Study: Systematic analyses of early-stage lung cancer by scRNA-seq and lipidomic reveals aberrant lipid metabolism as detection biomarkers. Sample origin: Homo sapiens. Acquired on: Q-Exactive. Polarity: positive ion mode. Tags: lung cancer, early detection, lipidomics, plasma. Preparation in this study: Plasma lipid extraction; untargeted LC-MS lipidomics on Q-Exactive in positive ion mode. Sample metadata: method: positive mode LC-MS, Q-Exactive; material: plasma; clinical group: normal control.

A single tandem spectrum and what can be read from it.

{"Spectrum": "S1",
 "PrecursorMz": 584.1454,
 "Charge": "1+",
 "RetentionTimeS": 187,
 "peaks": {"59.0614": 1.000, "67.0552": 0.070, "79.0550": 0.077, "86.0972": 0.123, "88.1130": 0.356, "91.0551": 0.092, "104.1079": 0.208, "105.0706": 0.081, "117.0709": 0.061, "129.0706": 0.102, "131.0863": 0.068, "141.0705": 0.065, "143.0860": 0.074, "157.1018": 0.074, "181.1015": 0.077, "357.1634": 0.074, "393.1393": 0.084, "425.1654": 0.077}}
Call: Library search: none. No formula scored well. Small ions: 131.0863 C10H11+, 129.0706 C10H9+, 117.0709 C9H9+, 105.0706 C8H9+, 104.1079 C5H14NO+, 91.0551 C7H7+, 88.1130 C5H14N+, 86.0972 C5H12N+, 79.0550 C6H7+, 67.0552 C5H7+, 59.0614 C2H7N2+. Possible markers: 104.1079 (choline).
